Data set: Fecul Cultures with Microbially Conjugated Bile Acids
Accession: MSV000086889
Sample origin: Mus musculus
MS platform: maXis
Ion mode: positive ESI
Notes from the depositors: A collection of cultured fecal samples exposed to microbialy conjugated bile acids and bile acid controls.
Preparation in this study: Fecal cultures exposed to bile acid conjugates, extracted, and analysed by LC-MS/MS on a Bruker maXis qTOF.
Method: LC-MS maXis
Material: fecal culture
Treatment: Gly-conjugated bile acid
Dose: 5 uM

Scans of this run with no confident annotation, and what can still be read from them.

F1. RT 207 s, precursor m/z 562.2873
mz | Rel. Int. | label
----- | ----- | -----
316.138 | 7 | 
263.132 | 6 | 
244.125 | 7 | 
230.154 | 20 | 
229.150 | 100 | C11H21N2O3+
227.107 | 5 | 
222.115 | 5 | 
215.135 | 6 | 
203.101 | 15 | C8H15N2O4+
197.124 | 7 | C5H17N4O4+
185.090 | 38 | C8H13N2O3+
183.147 | 7 | C10H19N2O+
175.102 | 9 | 
159.091 | 9 | C10H11N2+
157.063 | 6 | C11H9O+
129.103 | 10 | C6H13N2O+
86.095 | 7 | C5H12N+
84.041 | 6 | 
Annotation?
C24H44N5O8S+; most likely C24H43N5O8S as [M+H]+. No structure assigned. A better scan would help confirm this. Estimated probability 0.85.

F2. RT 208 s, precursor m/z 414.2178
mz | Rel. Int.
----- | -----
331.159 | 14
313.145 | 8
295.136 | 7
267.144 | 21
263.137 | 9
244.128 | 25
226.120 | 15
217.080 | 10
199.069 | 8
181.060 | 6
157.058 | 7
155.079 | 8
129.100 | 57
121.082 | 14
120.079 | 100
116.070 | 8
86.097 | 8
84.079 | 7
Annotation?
Small ions: 116.070 C5H10NO2+, 86.097 C5H12N+, 84.079 C5H10N+.

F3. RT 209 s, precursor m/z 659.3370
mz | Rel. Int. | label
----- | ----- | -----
490.236 | 5 | C26H36NO8+
489.225 | 11 | 
415.231 | 3 | 
387.225 | 5 | 
329.173 | 4 | 
316.163 | 4 | 
292.122 | 6 | C9H18N5O6+
268.163 | 10 | C13H22N3O3+
260.127 | 4 | 
246.120 | 5 | 
245.109 | 100 | 
231.098 | 3 | 
217.130 | 15 | 
216.099 | 3 | 
199.107 | 3 | 
181.096 | 3 | 
171.076 | 4 | C7H11N2O3+
143.114 | 3 | 
Identity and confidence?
[M+H]+ of C32H46N6O9; probably CC(NC(=O)C(N)C(C)C)C(=O)N1CCCC1C(=O)NC(Cc1ccccc1)C(=O)N1CCCC1C(=O)NC(CCC(=O)O)C(=O)O or a near isomer. Likely class: Carboxylic acids and derivatives. Estimated probability 0.75.
Structure candidates for C32H46N6O9 [M+H]+, most likely first: CC(NC(=O)C(N)C(C)C)C(=O)N1CCCC1C(=O)NC(Cc1ccccc1)C(=O)N1CCCC1C(=O)NC(CCC(=O)O)C(=O)O 0.75; not listed 0.25

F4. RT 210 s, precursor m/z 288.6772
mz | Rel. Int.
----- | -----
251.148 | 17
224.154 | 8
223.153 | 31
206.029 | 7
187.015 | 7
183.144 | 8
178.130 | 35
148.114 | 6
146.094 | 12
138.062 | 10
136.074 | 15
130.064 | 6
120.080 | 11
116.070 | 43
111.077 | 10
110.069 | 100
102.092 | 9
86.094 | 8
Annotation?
Small ions: 86.094 C5H12N+.

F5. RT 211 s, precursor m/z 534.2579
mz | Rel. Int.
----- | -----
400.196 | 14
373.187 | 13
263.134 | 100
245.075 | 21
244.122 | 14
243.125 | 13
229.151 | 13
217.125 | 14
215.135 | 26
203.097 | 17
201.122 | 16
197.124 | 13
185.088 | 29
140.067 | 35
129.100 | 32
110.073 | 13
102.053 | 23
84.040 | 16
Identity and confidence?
Small ions: 102.053 C4H8NO2+.

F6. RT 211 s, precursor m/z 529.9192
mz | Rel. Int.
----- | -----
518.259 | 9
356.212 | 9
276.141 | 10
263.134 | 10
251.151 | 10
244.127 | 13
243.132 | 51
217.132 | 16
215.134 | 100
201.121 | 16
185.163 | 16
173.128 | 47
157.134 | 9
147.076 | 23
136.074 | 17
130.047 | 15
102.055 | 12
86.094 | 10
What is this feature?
Small ions: 157.134 C8H17N2O+, 102.055 C4H8NO2+, 86.094 C5H12N+.

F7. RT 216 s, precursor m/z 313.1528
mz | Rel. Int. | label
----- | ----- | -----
310.150 | 7 | 
235.106 | 5 | C12H15N2O3+
228.010 | 7 | 
215.070 | 5 | C13H11O3+
208.103 | 7 | 
165.009 | 5 | 
160.006 | 6 | 
157.057 | 5 | 
149.056 | 9 | 
146.988 | 5 | 
125.065 | 6 | 
123.069 | 5 | 
121.083 | 12 | 
120.078 | 100 | C8H10N+
111.067 | 5 | 
104.056 | 13 | 
103.052 | 24 | C8H7+
102.049 | 9 | 
Annotation?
[M+H]+ of C18H20N2O3; probably Phe-Phe, NC(Cc1ccccc1)C(=O)NC(Cc1ccccc1)C(=O)O or a near isomer. Likely class: Carboxylic acids and derivatives. A better scan would help confirm this. Estimated probability 0.89.
Structure candidates for C18H20N2O3 [M+H]+, most likely first: Phe-Phe, NC(Cc1ccccc1)C(=O)NC(Cc1ccccc1)C(=O)O 0.89; not listed 0.11

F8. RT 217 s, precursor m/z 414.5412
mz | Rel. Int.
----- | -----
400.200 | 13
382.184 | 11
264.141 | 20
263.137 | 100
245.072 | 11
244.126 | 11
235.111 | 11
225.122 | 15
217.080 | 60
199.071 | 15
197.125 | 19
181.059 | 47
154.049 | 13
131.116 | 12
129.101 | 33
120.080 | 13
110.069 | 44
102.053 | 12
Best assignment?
Small ions: 102.053 C4H8NO2+.

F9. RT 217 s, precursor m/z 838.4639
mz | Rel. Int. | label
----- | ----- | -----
838.459 | 100 | C38H64N9O12+ precursor
820.459 | 20 | 
625.330 | 15 | 
624.324 | 22 | 
582.357 | 20 | 
581.363 | 91 | 
567.308 | 60 | 
550.283 | 22 | 
454.228 | 64 | 
437.200 | 43 | 
409.205 | 16 | 
385.246 | 19 | 
367.229 | 15 | 
338.132 | 18 | 
258.108 | 52 | 
230.110 | 20 | 
215.138 | 28 | C10H19N2O3+
197.129 | 23 | C15H17+
Best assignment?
Tentatively CC(C)CC(NC(=O)C(NC(=O)C1CCCN1C(=O)C(CCC(=O)O)NC(=O)C(N)CCC(N)=O)C(C)C)C(=O)NCC(=O)N1CCCC1C(=O)NC(C(=O)O)C(C)C or a related isomer (C38H63N9O12, [M+H]+). Estimated probability 0.51.
Structure candidates for C38H63N9O12 [M+H]+, most likely first: CC(C)CC(NC(=O)C(NC(=O)C1CCCN1C(=O)C(CCC(=O)O)NC(=O)C(N)CCC(N)=O)C(C)C)C(=O)NCC(=O)N1CCCC1C(=O)NC(C(=O)O)C(C)C 0.30; not listed 0.70

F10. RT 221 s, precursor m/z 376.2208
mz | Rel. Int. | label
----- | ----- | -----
282.034 | 3 | 
254.041 | 3 | 
238.058 | 4 | 
230.153 | 7 | C15H20NO+
229.153 | 36 | C11H21N2O3+
207.056 | 5 | 
200.176 | 3 | 
183.149 | 10 | C10H19N2O+
141.018 | 3 | 
136.989 | 3 | 
121.084 | 6 | 
120.079 | 100 | C8H10N+
119.047 | 3 | 
105.031 | 3 | 
104.055 | 7 | 
103.053 | 15 | C8H7+
86.095 | 3 | 
84.047 | 3 | 
Identity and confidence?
Ion formula probably C20H30N3O4+. Estimated probability 0.56.

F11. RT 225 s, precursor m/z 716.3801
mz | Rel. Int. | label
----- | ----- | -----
716.379 | 100 | C31H54N7O12+ precursor
585.285 | 34 | 
557.291 | 47 | 
540.268 | 29 | 
472.201 | 88 | C19H30N5O9+
455.176 | 46 | C19H27N4O9+
444.206 | 29 | 
427.180 | 36 | 
359.118 | 94 | 
358.160 | 32 | 
312.155 | 22 | 
245.075 | 24 | 
244.091 | 24 | 
229.117 | 36 | 
228.133 | 87 | C10H18N3O3+
200.137 | 51 | C9H18N3O2+
199.071 | 22 | 
183.111 | 33 | C9H15N2O2+
Best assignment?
C31H54N7O12+; most likely C31H53N7O12 as [M+H]+. No structure assigned. Estimated probability 0.80.

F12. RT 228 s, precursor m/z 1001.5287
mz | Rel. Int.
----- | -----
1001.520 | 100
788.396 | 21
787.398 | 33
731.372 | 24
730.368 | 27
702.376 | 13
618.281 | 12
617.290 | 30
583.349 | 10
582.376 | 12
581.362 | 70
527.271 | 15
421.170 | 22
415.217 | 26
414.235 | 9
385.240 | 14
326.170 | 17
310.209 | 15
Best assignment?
Tentatively CC(C)CC(NC(=O)C(NC(=O)C1CCCN1C(=O)C(CCC(=O)O)NC(=O)C(CCC(N)=O)NC(=O)C(N)Cc1ccc(O)cc1)C(C)C)C(=O)NCC(=O)N1CCCC1C(=O)NC(C(=O)O)C(C)C or a related isomer (C47H72N10O14, [M+H]+). A better scan would help confirm this. Estimated probability 0.50.
Structure candidates for C47H72N10O14 [M+H]+, most likely first: CC(C)CC(NC(=O)C(NC(=O)C1CCCN1C(=O)C(CCC(=O)O)NC(=O)C(CCC(N)=O)NC(=O)C(N)Cc1ccc(O)cc1)C(C)C)C(=O)NCC(=O)N1CCCC1C(=O)NC(C(=O)O)C(C)C 0.31; not listed 0.69

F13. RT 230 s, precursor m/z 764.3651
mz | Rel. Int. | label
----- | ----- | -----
764.362 | 33 | C35H54N7O10S+ precursor
562.261 | 16 | 
560.270 | 22 | 
533.275 | 11 | 
532.274 | 13 | 
447.192 | 13 | 
416.230 | 37 | 
415.232 | 100 | 
358.173 | 13 | 
350.137 | 19 | 
332.125 | 14 | 
318.178 | 14 | 
245.093 | 18 | 
244.127 | 17 | 
211.145 | 43 | C16H19+
188.068 | 10 | 
183.146 | 34 | 
148.038 | 11 | 
Which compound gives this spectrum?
Ion formula probably C35H54N7O10S+. Estimated probability 0.69.
Structure candidates for C35H53N7O10S [M+H]+, most likely first: CC(C)CC(NC(=O)C1CCCN1C(=O)C(CCS(C)=O)NC(=O)C(NC(=O)C(N)C(C)O)C(C)O)C(=O)NC(Cc1c[nH]c2ccccc12)C(=O)O (in silico) 0.11; CCC(C)C(NC(=O)C1CCCN1C(=O)C(CCS(C)=O)NC(=O)C(NC(=O)C(N)C(C)O)C(C)O)C(=O)NC(Cc1c[nH]c2ccccc12)C(=O)O (in silico) 0.04; not listed 0.85

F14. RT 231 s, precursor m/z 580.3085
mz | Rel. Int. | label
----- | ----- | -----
395.209 | 7 | 
394.209 | 9 | 
376.202 | 9 | 
296.142 | 15 | 
295.141 | 60 | C18H19N2O2+
268.150 | 28 | 
267.146 | 100 | C17H19N2O+
219.116 | 7 | C17H15+
217.081 | 8 | C8H13N2O5+
187.106 | 19 | C8H15N2O3+
143.117 | 8 | C7H15N2O+
136.072 | 9 | 
129.101 | 7 | C6H13N2O+
127.086 | 9 | C6H11N2O+
120.079 | 44 | C8H10N+
110.070 | 7 | C5H8N3+
103.053 | 9 | C8H7+
86.094 | 9 | C5H12N+
What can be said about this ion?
Ion formula probably C31H42N5O6+. A better scan would help confirm this. Estimated probability 0.77.
Structure candidates for C31H41N5O6 [M+H]+, most likely first: CC(NC(=O)C(NC(=O)C(Cc1ccccc1)NC(=O)C(N)Cc1ccccc1)C(C)C)C(=O)N1CCCC1C(=O)O 0.29; CC(C)CC(N)C(=O)NCC(=O)NC(Cc1ccccc1)C(=O)NC(Cc1ccccc1)C(=O)N1CCCC1C(=O)O 0.03; not listed 0.68

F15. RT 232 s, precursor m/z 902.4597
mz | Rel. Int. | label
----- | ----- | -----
902.461 | 24 | C42H64N9O13+ precursor
674.304 | 8 | 
658.294 | 3 | 
560.264 | 3 | 
527.268 | 4 | 
463.216 | 11 | 
442.255 | 5 | 
441.250 | 25 | 
440.248 | 100 | 
435.219 | 5 | 
428.211 | 4 | 
423.224 | 3 | 
350.131 | 14 | 
263.131 | 3 | 
230.157 | 5 | 
230.110 | 3 | 
229.151 | 37 | 
212.102 | 27 | C9H14N3O3+
What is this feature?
Tentatively CCC(C)C(NC(=O)C1CCCN1C(=O)C(CC(N)=O)NC(=O)C1CCCN1C(=O)C(NC(=O)C(CC(=O)O)NC(=O)C(CO)NC(=O)C(N)Cc1ccccc1)C(C)CC)C(=O)O or a related isomer (C42H63N9O13, [M+H]+). Likely class: Peptidomimetics. Estimated probability 0.50.
Structure candidates for C42H63N9O13 [M+H]+, most likely first: CCC(C)C(NC(=O)C1CCCN1C(=O)C(CC(N)=O)NC(=O)C1CCCN1C(=O)C(NC(=O)C(CC(=O)O)NC(=O)C(CO)NC(=O)C(N)Cc1ccccc1)C(C)CC)C(=O)O 0.28; not listed 0.72

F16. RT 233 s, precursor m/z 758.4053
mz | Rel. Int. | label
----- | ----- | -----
758.406 | 8 | C37H56N7O10+ precursor
589.306 | 11 | 
588.301 | 32 | 
491.248 | 4 | 
415.233 | 6 | 
387.238 | 5 | 
345.185 | 16 | 
344.180 | 100 | 
326.172 | 4 | 
268.166 | 9 | 
247.128 | 3 | 
245.125 | 12 | C14H17N2O2+
229.118 | 3 | 
228.105 | 3 | 
227.102 | 19 | 
218.137 | 3 | 
217.132 | 14 | C13H17N2O+
199.107 | 5 | C9H15N2O3+
Best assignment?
C37H56N7O10+; most likely C37H55N7O10 as [M+H]+. No structure assigned. Likely class: Carboxylic acids and derivatives. Estimated probability 0.88.
Structure candidates for C37H55N7O10 [M+H]+, most likely first: CC(NC(=O)C(N)C(C)C)C(=O)N1CCCC1C(=O)NC(Cc1ccccc1)C(=O)N1CCCC1C(=O)NC(CCC(=O)O)C(=O)NC(C(=O)O)C(C)C (in silico) 0.22; not listed 0.78

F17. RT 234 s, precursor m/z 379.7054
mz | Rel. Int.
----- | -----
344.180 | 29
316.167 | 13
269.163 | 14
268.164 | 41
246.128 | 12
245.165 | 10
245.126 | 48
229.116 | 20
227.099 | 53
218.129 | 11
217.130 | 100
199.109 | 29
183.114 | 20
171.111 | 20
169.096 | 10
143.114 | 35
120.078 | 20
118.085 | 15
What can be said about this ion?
Small ions: 118.085 C5H12NO2+.

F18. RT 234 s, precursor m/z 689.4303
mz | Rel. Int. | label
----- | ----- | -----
689.433 | 24 | C34H57N8O7+ precursor
552.390 | 4 | 
462.280 | 5 | 
461.282 | 21 | 
440.293 | 11 | 
439.288 | 26 | 
342.237 | 6 | 
251.147 | 60 | 
230.148 | 12 | C10H20N3O3+
229.152 | 100 | 
224.156 | 6 | 
223.153 | 39 | 
217.129 | 8 | C8H17N4O3+
212.095 | 4 | 
211.141 | 13 | 
183.147 | 7 | C10H19N2O+
136.073 | 7 | 
110.070 | 9 | C5H8N3+
What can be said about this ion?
C34H57N8O7+; most likely C34H56N8O7 as [M+H]+. No structure assigned. Estimated probability 0.93.
Structure candidates for C34H56N8O7 [M+H]+, most likely first: CC(C)CC(NC(=O)C1CCCN1C(=O)C(CC(C)C)NC(=O)C1CCCN1C(=O)C(CC(C)C)NC(=O)C(N)Cc1cnc[nH]1)C(=O)O 0.28; not listed 0.72

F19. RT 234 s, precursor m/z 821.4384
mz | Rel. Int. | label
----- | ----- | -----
608.315 | 12 | 
607.310 | 25 | 
550.312 | 18 | 
550.281 | 21 | 
527.284 | 17 | 
437.206 | 43 | 
411.209 | 10 | 
409.199 | 30 | 
385.243 | 18 | 
338.130 | 31 | 
272.159 | 32 | 
259.089 | 12 | 
244.125 | 15 | 
231.092 | 13 | 
229.152 | 15 | 
215.135 | 100 | 
205.118 | 15 | 
169.131 | 15 | C9H17N2O+
Best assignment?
C38H61N8O12+; most likely C38H60N8O12 as [M+H]+. No structure assigned. A better scan would help confirm this. Estimated probability 0.85.
Structure candidates for C38H60N8O12 [M+H]+, most likely first: CC(C)CC(NC(=O)C(NC(=O)C1CCCN1C(=O)C(CCC(=O)O)NC(=O)C1CCC(=O)N1)C(C)C)C(=O)NCC(=O)N1CCCC1C(=O)NC(C(=O)O)C(C)C (in silico) 0.16; not listed 0.84

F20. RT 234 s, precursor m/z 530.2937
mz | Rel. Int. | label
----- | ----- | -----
383.228 | 9 | 
326.173 | 6 | C20H24NO3+
302.158 | 6 | 
288.208 | 8 | 
285.138 | 9 | C20H17N2+
245.121 | 10 | C9H17N4O4+
235.140 | 9 | 
230.155 | 6 | 
229.152 | 100 | C11H21N2O3+
217.135 | 8 | 
194.082 | 6 | 
183.145 | 6 | 
156.080 | 13 | C11H10N+
155.080 | 28 | C7H11N2O2+
141.098 | 6 | 
136.073 | 8 | 
130.044 | 7 | 
127.083 | 26 | 
Annotation?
Tentatively CCC(C)C(NC(=O)C1CCCN1C(=O)CNC(=O)C1CCCN1C(=O)C(N)Cc1ccccc1)C(=O)O or a related isomer (C27H39N5O6, [M+H]+). Likely class: Polypeptides. A better scan would help confirm this. Estimated probability 0.52.
Structure candidates for C27H39N5O6 [M+H]+, most likely first: CCC(C)C(NC(=O)C1CCCN1C(=O)CNC(=O)C1CCCN1C(=O)C(N)Cc1ccccc1)C(=O)O 0.33; CC(C)CC(NC(=O)C1CCCN1C(=O)CNC(=O)C1CCCN1C(=O)C(N)Cc1ccccc1)C(=O)O (in silico) 0.07; CCC(C)C(NC(=O)C1CCCN1C(=O)C(Cc1ccccc1)NC(=O)C1CCCN1C(=O)CN)C(=O)O 0.03; not listed 0.57

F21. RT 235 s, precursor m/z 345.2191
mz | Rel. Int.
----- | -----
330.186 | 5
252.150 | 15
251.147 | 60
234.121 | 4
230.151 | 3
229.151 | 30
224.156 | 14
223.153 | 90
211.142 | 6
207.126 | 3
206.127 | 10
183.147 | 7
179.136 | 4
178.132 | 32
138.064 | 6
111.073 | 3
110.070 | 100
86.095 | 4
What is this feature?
Likely magnesium adduct ion: MgC13H34N2O5Na+. Estimated probability 0.51.

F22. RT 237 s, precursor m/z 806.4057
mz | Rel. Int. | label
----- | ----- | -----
806.401 | 8 | C41H56N7O10+ precursor
563.301 | 5 | 
562.299 | 7 | 
560.269 | 12 | 
490.231 | 12 | 
489.229 | 40 | 
415.229 | 6 | 
392.176 | 5 | 
318.177 | 7 | 
317.160 | 4 | 
316.163 | 10 | C17H22N3O3+
288.167 | 5 | 
247.138 | 6 | C9H19N4O4+
246.115 | 13 | 
245.112 | 100 | 
219.147 | 6 | C13H19N2O+
217.130 | 8 | 
120.079 | 5 | C8H10N+
What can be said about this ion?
Tentatively CC(NC(=O)C(NC(=O)C(N)Cc1ccccc1)C(C)C)C(=O)N1CCCC1C(=O)NC(Cc1ccccc1)C(=O)N1CCCC1C(=O)NC(CCC(=O)O)C(=O)O or a related isomer (C41H55N7O10, [M+H]+). Likely class: Carboxylic acids and derivatives. A better scan would help confirm this. Estimated probability 0.55.
Structure candidates for C41H55N7O10 [M+H]+, most likely first: CC(NC(=O)C(NC(=O)C(N)Cc1ccccc1)C(C)C)C(=O)N1CCCC1C(=O)NC(Cc1ccccc1)C(=O)N1CCCC1C(=O)NC(CCC(=O)O)C(=O)O 0.55; not listed 0.45

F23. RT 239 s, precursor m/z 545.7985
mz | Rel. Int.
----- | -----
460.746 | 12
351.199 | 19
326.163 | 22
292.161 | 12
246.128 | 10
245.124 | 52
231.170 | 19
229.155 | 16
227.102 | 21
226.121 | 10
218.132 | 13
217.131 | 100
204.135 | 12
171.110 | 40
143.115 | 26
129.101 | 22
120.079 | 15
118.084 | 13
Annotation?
Small ions: 118.084 C5H12NO2+.

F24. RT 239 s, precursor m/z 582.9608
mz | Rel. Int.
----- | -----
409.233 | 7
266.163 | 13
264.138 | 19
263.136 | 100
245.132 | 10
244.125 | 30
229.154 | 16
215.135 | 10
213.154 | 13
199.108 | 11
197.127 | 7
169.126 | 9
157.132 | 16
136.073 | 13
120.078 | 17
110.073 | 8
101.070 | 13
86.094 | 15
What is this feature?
Small ions: 101.070 C4H9N2O+, 86.094 C5H12N+.

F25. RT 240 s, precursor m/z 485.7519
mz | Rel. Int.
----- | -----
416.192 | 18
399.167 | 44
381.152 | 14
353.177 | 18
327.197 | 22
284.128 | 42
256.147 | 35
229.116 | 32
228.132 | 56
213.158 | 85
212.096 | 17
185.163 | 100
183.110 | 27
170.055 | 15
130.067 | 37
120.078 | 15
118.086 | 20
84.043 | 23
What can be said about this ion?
Small ions: 118.086 C5H12NO2+.
